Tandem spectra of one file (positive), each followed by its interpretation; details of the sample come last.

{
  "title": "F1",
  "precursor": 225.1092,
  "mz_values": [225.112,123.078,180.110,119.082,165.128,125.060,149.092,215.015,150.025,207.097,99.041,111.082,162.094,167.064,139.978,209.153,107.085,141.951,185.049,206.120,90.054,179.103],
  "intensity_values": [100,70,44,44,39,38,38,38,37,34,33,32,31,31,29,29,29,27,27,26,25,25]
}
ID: Mass differences fit H2O to 207.097, CH2O2 to 179.103. RT 77 s.

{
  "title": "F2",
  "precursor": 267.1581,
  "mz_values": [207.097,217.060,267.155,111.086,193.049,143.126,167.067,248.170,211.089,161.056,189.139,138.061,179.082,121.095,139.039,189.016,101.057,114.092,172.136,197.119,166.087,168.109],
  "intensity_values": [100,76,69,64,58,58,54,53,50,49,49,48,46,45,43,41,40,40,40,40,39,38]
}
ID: Small ions: 139.039 C7H7O3+, 114.092 C6H12NO+. RT 79 s.

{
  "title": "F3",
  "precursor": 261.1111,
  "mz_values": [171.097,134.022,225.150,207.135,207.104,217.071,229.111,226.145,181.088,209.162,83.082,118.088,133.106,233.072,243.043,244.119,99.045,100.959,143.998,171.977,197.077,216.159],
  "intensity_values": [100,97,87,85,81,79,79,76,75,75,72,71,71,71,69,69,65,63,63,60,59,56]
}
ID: Tentative composition C13H18NaO4+. This ion alone may not settle the call. Much of the strong signal is not assigned to this ion. RT 85 s.

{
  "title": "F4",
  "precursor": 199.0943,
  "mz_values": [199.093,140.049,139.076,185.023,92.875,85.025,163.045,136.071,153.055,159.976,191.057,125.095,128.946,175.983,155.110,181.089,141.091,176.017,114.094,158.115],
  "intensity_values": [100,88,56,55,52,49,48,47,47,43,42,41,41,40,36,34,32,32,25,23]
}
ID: Tentative composition C8H16NaO4+. This ion alone may not settle the call. Much of the strong signal is not assigned to this ion. RT 86 s.

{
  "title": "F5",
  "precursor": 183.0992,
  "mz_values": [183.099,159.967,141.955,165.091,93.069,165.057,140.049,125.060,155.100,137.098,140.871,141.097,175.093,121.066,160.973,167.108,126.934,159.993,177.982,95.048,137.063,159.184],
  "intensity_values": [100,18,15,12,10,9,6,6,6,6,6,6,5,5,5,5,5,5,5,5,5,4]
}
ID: Tentative composition C6H11N6O+. A better scan would help confirm this. RT 86 s.

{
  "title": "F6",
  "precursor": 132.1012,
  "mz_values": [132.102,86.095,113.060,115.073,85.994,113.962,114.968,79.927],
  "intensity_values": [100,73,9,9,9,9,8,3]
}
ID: Tentative composition C6H14NO2+. A better scan would help confirm this. RT 87 s.

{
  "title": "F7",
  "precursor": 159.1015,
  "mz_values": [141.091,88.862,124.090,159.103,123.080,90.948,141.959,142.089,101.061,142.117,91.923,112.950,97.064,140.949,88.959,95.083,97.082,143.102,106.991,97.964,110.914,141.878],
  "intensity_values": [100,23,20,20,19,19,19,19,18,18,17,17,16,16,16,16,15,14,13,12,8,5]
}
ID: Tentative composition C8H15O3+. Much of the strong signal is not assigned to this ion. RT 90 s.

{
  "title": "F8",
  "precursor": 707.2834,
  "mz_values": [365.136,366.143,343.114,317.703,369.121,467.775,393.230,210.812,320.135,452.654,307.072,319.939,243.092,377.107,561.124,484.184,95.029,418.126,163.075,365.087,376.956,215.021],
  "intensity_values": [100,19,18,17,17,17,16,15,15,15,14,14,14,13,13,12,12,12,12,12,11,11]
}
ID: Tentative composition C40H44NaO10+. This ion alone may not settle the call. RT 90 s.

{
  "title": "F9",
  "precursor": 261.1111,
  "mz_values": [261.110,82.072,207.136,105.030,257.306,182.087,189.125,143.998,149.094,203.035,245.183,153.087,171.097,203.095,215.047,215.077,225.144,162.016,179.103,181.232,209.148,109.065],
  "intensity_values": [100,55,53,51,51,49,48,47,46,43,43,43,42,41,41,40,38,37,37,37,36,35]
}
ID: Tentative composition C13H18NaO4+. This ion alone may not settle the call. Much of the strong signal is not assigned to this ion. RT 91 s.

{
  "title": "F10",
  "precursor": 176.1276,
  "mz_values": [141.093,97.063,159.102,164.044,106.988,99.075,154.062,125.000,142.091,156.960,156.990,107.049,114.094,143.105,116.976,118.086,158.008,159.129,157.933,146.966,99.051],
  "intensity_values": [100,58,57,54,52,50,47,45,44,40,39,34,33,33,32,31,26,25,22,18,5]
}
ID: The ion is C8H18NO3+. A better scan would help confirm this. Much of the strong signal is not assigned to this ion. RT 95 s.

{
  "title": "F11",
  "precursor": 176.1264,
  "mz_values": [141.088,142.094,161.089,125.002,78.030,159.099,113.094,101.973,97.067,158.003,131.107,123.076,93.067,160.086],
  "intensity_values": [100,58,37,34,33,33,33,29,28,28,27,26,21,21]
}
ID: Mass differences fit NH3 to 159.099, H2O + NH3 to 141.088. Small ions: 131.107 C7H15O2+. RT 96 s.

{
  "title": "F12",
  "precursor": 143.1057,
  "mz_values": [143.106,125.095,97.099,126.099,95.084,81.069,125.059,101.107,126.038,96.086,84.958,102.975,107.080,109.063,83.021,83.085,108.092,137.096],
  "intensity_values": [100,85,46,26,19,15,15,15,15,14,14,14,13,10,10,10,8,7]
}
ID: Mass differences fit H2O to 125.095, CH2O2 to 97.099, C2H4O2 to 83.085. Small ions: 101.107 C5H13N2+, 83.085 C6H11+, 81.069 C6H9+. RT 97 s.

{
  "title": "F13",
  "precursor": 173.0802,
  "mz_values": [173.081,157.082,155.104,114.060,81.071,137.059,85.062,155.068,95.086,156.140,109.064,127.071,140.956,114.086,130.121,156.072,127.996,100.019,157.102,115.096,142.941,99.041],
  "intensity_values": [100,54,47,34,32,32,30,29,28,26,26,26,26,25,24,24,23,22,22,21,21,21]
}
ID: The ion is C8H13O4+. A better scan would help confirm this. Much of the strong signal is not assigned to this ion. RT 99 s.

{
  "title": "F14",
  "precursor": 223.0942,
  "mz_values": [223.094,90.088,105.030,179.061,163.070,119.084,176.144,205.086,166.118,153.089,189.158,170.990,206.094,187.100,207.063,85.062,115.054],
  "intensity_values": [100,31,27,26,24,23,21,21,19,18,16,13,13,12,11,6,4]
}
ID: Tentative composition C10H16NaO4+. A better scan would help confirm this. RT 100 s.

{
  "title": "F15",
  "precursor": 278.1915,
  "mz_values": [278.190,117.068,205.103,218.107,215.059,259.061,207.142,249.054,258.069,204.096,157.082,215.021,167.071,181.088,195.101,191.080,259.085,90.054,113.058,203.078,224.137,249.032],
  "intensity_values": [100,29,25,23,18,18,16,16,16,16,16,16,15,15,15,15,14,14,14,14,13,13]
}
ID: Tentative composition C20H24N+. A better scan would help confirm this. Much of the strong signal is not assigned to this ion. RT 102 s.

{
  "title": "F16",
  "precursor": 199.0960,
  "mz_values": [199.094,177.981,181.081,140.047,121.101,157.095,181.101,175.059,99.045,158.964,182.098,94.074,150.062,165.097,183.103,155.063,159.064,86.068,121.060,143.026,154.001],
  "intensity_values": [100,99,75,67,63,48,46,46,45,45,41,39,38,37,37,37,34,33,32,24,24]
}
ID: Tentative composition C10H15O4+. A better scan would help confirm this. Much of the strong signal is not assigned to this ion. RT 102 s.

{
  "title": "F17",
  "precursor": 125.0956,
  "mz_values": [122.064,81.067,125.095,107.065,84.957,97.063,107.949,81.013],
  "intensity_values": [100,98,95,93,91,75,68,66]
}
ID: Tentative composition C8H13O+. A better scan would help confirm this. RT 103 s.

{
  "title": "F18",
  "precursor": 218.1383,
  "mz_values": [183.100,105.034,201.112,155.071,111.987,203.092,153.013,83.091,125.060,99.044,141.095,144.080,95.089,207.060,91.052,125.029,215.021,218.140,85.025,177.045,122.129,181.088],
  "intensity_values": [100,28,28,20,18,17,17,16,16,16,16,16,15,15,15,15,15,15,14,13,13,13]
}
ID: The ion is C10H20NO4+. Much of the strong signal is not assigned to this ion. RT 110 s.

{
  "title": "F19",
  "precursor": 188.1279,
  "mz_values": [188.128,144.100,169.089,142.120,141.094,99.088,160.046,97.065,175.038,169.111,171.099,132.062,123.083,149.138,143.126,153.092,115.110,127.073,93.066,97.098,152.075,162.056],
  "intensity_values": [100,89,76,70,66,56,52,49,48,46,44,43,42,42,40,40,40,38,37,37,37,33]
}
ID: Tentative composition C9H18NO3+. Much of the strong signal is not assigned to this ion. RT 112 s.

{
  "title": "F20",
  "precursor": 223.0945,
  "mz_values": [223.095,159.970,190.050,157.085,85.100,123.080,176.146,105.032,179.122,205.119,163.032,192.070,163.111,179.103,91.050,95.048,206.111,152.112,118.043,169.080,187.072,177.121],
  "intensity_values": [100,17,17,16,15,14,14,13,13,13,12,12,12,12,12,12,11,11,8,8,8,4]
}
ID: Mass differences fit 2 H2O to 187.072, CO2 to 179.103, C5H8O4 to 91.050. Small ions: 123.080 C8H11O+, 85.100 C6H13+. RT 115 s.

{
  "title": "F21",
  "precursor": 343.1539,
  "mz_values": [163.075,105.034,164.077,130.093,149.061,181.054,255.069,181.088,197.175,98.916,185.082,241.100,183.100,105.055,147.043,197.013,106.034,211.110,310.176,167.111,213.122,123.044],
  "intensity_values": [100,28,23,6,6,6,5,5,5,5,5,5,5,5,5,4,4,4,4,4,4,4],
  "annotation": ["C10H11O2+","C7H5O+","","","","","","","","","","C19H13+","","C4H9O3+","C9H7O2+","","","C15H15O+","","","","C7H7O2+"]
}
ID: [M+H]+ of C20H22O5; best candidate, uncertain: Di(propylene glycol) dibenzoate, CC(COCC(C)OC(=O)c1ccccc1)OC(=O)c1ccccc1. Class: Benzene and substituted derivatives. RT 116 s.
Ranked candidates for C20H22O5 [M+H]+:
- Di(propylene glycol) dibenzoate, CC(COCC(C)OC(=O)c1ccccc1)OC(=O)c1ccccc1, p=0.54
- 2-(2-benzoyloxypropoxy)propyl benzoate, CC(COC(=O)c1ccccc1)OCC(C)OC(=O)c1ccccc1, p=0.10
- 3-(3-benzoyloxypropoxy)propyl benzoate, O=C(OCCCOCCCOC(=O)c1ccccc1)c1ccccc1, p=0.06
- other, p=0.30

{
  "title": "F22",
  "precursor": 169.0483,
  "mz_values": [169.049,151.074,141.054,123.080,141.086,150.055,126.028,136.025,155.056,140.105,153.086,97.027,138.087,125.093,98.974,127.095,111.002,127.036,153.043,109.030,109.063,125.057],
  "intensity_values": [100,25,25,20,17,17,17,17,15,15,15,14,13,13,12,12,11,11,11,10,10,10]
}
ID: Mass differences fit CO to 141.054, CO2 to 125.057. RT 116 s.

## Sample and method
Sample origin: Homo sapiens
Instrument: maXis
Preparation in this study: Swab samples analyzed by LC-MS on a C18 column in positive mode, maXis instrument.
Sample metadata: method: C18 column, positive mode, maXis; material: skin swab, head
Dataset: Surferbiome London
Repository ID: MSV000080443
